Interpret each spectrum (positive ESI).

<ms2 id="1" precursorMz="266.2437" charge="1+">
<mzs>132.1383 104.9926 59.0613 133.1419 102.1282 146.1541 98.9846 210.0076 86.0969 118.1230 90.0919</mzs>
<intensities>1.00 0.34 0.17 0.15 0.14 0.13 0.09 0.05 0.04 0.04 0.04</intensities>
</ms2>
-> By mass alone: 146.1541 C8H20NO+, 132.1383 C7H18NO+, 102.1282 C6H16N+. RT 10.8 min. CE 30.

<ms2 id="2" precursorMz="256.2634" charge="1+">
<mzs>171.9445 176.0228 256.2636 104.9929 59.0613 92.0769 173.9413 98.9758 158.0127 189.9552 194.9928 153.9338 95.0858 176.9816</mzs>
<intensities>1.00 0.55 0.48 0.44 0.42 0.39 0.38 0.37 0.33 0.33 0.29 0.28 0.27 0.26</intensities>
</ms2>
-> Best ion formula, uncertain: C16H34NO+. Some main peaks are unassigned, so the spectrum may be mixed. RT 10.8 min. CE 30.

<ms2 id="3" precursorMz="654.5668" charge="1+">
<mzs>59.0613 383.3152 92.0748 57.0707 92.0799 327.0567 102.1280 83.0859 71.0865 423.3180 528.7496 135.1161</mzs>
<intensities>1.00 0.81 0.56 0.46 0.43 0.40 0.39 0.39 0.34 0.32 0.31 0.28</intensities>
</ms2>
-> Best ion formula, uncertain: C39H76NO6+. A better scan would help confirm this. Some main peaks are unassigned, so the spectrum may be mixed. RT 10.8 min. CE 30.

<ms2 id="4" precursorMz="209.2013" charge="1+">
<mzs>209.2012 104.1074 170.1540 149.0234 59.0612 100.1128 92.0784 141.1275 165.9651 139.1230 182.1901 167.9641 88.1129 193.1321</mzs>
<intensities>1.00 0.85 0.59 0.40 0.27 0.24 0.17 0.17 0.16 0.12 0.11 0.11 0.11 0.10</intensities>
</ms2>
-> Best ion formula, uncertain: C13H25N2+. The call may need more than this one scan. Some main peaks are unassigned, so the spectrum may be mixed. RT 10.8 min. CE 30.

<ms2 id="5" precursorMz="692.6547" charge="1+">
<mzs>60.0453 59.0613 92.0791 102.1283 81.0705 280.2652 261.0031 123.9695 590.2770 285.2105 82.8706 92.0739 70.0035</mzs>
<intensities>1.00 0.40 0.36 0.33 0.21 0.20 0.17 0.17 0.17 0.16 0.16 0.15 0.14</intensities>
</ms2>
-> By mass alone: 102.1283 C6H16N+, 81.0705 C6H9+, 60.0453 C2H6NO+. RT 10.8 min. CE 30.

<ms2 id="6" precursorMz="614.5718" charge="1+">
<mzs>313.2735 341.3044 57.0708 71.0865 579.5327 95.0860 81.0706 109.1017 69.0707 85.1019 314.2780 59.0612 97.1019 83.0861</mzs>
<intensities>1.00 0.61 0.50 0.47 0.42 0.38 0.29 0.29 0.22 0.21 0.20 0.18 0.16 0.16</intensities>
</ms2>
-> Composition C37H76NO5+; not identified further. Class: Glycerolipids. RT 10.8 min. CE 30.
Peak formulas, by exact mass: 57.0708: C4H9+ | 69.0707: C5H9+ | 71.0865: C5H11+ | 81.0706: C6H9+ | 83.0861: C6H11+ | 85.1019: C6H13+ | 95.0860: C7H11+ | 97.1019: C7H13+ | 109.1017: C8H13+

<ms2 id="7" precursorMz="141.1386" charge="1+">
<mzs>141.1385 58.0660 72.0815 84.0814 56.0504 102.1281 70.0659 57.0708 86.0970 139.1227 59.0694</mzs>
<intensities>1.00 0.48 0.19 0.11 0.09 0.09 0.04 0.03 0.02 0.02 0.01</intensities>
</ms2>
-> C8H17N2+; most likely C8H16N2 as [M+H]+. No structure assigned. RT 10.8 min. CE 30.
Peak formulas, by exact mass: 56.0504: C3H6N+ (C5H11N lost) | 57.0708: C4H9+ (C4H8N2 lost) | 58.0660: C3H8N+ (C5H9N lost) | 70.0659: C4H8N+ (C4H9N lost) | 72.0815: C4H10N+ (C4H7N lost) | 84.0814: C5H10N+ (C3H7N lost) | 86.0970: C5H12N+ (C3H5N lost) | 102.1281: C6H16N+ (C2HN lost) | 141.1385: precursor

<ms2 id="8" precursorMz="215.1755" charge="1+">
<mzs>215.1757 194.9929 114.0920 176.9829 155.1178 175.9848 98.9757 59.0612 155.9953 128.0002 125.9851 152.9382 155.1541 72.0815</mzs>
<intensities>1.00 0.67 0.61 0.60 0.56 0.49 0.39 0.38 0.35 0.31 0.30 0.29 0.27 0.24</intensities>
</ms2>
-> Best ion formula, uncertain: C11H23N2O2+. Some main peaks are unassigned, so the spectrum may be mixed. RT 10.8 min. CE 30.

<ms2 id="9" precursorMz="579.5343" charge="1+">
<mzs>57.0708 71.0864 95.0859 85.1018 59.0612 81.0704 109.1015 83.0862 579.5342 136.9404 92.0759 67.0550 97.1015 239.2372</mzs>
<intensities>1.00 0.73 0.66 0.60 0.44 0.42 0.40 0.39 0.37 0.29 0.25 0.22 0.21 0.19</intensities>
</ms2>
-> C37H71O4+; most likely C37H72O5 as [M+H-H2O]+. No structure assigned. Class: Glycerolipids. RT 10.8 min. CE 30.
Peak formulas, by exact mass: 57.0708: C4H9+ | 67.0550: C5H7+ | 71.0864: C5H11+ | 81.0704: C6H9+ | 83.0862: C6H11+ | 85.1018: C6H13+ | 95.0859: C7H11+ | 97.1015: C7H13+ | 109.1015: C8H13+ | 239.2372: C16H31O+ | 579.5342: precursor

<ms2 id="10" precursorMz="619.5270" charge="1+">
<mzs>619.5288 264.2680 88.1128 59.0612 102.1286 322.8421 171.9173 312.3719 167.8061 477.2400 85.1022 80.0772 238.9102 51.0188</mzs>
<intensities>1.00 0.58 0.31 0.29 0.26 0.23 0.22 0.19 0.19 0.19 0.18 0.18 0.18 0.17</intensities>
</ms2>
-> Composition C37H72NaO5+; not identified further. This ion alone may not settle the call. Some main peaks are unassigned, so the spectrum may be mixed. RT 10.8 min. CE 30.

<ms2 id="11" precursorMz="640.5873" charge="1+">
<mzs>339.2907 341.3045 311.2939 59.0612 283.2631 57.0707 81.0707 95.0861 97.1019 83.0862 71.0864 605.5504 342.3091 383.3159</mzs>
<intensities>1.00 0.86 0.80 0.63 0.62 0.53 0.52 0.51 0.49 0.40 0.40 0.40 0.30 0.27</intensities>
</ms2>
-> Best ion formula, uncertain: C39H78NO5+. Class: Glycerolipids. RT 10.9 min. CE 30.
Peak formulas, by exact mass: 57.0707: C4H9+ | 71.0864: C5H11+ | 81.0707: C6H9+ | 83.0862: C6H11+ | 95.0861: C7H11+ | 97.1019: C7H13+ | 339.2907: C21H39O3+ | 383.3159: C23H43O4+

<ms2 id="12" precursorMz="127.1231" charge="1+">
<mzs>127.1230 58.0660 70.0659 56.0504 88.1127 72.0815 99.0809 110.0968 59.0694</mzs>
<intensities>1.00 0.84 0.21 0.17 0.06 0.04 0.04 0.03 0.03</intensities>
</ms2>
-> C7H15N2+; most likely C7H14N2 as [M+H]+. No structure assigned. RT 10.9 min. CE 30.
Peak formulas, by exact mass: 56.0504: C3H6N+ (C4H9N lost) | 58.0660: C3H8N+ (C4H7N lost) | 70.0659: C4H8N+ (C3H7N lost) | 72.0815: C4H10N+ (C3H5N lost) | 88.1127: C5H14N+ (C2HN lost) | 110.0968: C7H12N+ (NH3 lost) | 127.1230: precursor

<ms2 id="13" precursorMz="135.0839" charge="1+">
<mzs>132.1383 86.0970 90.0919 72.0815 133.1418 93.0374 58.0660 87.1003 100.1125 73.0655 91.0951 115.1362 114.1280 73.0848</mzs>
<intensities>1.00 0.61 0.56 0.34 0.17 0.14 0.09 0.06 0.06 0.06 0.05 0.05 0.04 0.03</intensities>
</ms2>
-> Neutral losses: C3H6 to 93.0374. By mass alone: 73.0655 C4H9O+, 72.0815 C4H10N+, 58.0660 C3H8N+. RT 10.9 min. CE 30.

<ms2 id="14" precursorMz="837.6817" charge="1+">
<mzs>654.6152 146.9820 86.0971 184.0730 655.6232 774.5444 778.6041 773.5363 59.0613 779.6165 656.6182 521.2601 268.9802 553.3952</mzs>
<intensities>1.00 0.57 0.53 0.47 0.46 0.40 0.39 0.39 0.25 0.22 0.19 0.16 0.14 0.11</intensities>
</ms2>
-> C47H95N2NaO6P+; most likely C47H95N2O6P as [M+Na]+. No structure assigned. Class: Sphingolipids. RT 10.9 min. CE 30.
Peak formulas, by exact mass: 59.0613: C2H7N2+ | 86.0971: C5H12N+ | 146.9820: C2H5NaO4P+

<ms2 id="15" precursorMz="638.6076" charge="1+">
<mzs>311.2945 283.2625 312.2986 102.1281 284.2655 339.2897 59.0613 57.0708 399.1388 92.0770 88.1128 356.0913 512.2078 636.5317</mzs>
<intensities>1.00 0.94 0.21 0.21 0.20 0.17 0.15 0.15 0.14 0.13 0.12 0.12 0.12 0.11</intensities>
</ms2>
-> Best ion formula, uncertain: C40H80NO4+. A better scan would help confirm this. RT 10.9 min. CE 30.

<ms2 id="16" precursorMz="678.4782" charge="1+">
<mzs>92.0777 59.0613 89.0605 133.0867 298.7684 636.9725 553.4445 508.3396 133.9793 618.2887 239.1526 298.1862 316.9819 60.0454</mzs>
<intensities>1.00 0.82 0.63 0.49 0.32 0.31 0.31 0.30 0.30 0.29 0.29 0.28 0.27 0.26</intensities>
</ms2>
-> Best ion formula, uncertain: C35H68NO11+. Some main peaks are unassigned, so the spectrum may be mixed. RT 10.9 min. CE 30.

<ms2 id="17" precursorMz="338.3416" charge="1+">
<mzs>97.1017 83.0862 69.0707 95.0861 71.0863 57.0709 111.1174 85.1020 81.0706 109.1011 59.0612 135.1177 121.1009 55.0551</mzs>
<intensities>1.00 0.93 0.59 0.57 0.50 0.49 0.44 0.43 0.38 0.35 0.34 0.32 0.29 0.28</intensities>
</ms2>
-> Probably FA 22:1 amide, C22H43NO, as [M+H]+. RT 10.9 min. CE 30.
Peak formulas, by exact mass: 55.0551: C4H7+ | 57.0709: C4H9+ | 69.0707: C5H9+ | 71.0863: C5H11+ | 81.0706: C6H9+ | 83.0862: C6H11+ | 85.1020: C6H13+ | 95.0861: C7H11+ | 97.1017: C7H13+ | 109.1011: C8H13+ | 111.1174: C8H15+ | 121.1009: C9H13+ | 135.1177: C10H15+

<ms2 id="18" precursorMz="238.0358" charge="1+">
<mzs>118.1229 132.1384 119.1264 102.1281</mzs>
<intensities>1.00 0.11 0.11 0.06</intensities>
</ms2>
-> No annotation. The spectrum may be mixed. RT 10.9 min. CE 30.

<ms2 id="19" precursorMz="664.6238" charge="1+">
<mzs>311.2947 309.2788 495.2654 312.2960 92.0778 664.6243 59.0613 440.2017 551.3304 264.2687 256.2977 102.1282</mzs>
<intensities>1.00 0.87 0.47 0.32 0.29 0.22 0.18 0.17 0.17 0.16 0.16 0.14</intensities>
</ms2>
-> Best ion formula, uncertain: C42H82NO4+. A better scan would help confirm this. RT 10.9 min. CE 30.

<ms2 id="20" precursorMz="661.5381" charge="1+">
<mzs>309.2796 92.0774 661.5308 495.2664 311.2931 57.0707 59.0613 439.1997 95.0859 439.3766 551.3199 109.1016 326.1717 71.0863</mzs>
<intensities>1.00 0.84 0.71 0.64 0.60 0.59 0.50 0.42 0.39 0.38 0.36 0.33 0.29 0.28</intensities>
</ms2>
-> By mass alone: 109.1016 C8H13+, 95.0859 C7H11+, 71.0863 C5H11+, 57.0707 C4H9+. RT 10.9 min. CE 30.

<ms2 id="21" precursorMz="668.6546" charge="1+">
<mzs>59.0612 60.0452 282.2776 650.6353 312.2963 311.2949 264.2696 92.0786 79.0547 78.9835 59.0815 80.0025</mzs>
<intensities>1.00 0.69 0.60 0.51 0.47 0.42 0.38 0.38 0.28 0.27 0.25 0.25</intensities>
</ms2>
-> Best ion formula, uncertain: C42H86NO4+. RT 11.0 min. CE 30.

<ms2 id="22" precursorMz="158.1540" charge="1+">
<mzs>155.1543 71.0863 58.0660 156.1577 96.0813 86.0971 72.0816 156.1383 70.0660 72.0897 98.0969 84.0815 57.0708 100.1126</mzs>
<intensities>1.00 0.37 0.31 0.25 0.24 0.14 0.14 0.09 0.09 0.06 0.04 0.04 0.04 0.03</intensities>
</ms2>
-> C9H20NO+; most likely C9H19NO as [M+H]+. No structure assigned. Some main peaks are unassigned, so the spectrum may be mixed. RT 11.0 min. CE 30.

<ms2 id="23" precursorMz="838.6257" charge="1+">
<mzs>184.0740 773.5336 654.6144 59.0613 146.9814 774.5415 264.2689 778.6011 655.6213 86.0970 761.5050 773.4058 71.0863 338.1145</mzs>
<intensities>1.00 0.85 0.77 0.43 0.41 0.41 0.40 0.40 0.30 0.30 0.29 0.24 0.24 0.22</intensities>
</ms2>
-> By mass alone: 86.0970 C5H12N+, 71.0863 C5H11+. RT 11.0 min. CE 30.

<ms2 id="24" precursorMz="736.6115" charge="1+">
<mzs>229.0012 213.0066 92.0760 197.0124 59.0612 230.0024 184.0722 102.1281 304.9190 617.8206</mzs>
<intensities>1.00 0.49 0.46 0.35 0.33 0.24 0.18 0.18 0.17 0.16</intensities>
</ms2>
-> By mass alone: 102.1281 C6H16N+, 59.0612 C2H7N2+. RT 11.0 min. CE 30.

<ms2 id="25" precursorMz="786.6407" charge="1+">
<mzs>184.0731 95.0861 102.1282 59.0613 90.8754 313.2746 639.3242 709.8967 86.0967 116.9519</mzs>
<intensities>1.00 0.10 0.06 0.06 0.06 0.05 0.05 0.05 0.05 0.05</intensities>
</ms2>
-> Best ion formula, uncertain: C45H89NO7P+. Class: Glycerophospholipids. A better scan would help confirm this. RT 11.0 min. CE 30.
Peak formulas, by exact mass: 86.0967: C5H12N+ | 95.0861: C7H11+ | 102.1282: C6H16N+ | 184.0731: C9H12O4+• | 313.2746: C19H37O3+

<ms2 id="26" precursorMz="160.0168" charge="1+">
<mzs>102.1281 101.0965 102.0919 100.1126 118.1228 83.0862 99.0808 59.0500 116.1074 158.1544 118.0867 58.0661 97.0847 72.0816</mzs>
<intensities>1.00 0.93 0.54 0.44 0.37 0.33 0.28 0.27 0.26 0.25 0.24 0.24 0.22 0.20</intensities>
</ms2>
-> No annotation. The spectrum may be mixed. RT 11.0 min. CE 30.

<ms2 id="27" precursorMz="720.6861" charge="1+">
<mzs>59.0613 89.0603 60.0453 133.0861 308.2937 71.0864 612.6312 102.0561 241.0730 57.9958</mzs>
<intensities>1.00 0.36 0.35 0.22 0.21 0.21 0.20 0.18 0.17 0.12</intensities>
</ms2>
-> By mass alone: 133.0861 C6H13O3+, 89.0603 C4H9O2+, 71.0864 C5H11+. RT 11.0 min. CE 30.

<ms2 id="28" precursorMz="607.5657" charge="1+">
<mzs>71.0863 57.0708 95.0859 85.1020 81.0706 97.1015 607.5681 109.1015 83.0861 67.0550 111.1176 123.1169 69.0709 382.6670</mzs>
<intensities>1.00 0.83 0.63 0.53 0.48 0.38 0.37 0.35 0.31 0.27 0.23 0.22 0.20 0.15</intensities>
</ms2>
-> C39H75O4+; most likely C39H76O5 as [M+H-H2O]+. No structure assigned. Class: Glycerolipids. RT 11.1 min. CE 30.
Peak formulas, by exact mass: 57.0708: C4H9+ | 67.0550: C5H7+ | 69.0709: C5H9+ | 71.0863: C5H11+ | 81.0706: C6H9+ | 83.0861: C6H11+ | 85.1020: C6H13+ | 95.0859: C7H11+ | 97.1015: C7H13+ | 109.1015: C8H13+ | 111.1176: C8H15+ | 123.1169: C9H15+ | 607.5681: precursor

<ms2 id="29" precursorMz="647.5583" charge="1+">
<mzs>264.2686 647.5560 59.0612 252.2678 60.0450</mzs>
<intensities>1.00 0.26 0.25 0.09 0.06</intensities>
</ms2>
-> Composition C39H76NaO5+; not identified further. This ion alone may not settle the call. Some main peaks are unassigned, so the spectrum may be mixed. RT 11.1 min. CE 30.

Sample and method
Organism: Homo sapiens
Instrument: Thermo Q Exactive Orbitrap
This injection: material: cultured cells; strain: mobilized peripheral blood CD34+ cells; chromatography: Reversed phase; ACQUITY UPLC HSS T3 (150 x 2.1mm,1.8um); group: mPB-CD34+
Title: IFN-inducible phospholipid levels govern endosomal antiviral immunity
Accession: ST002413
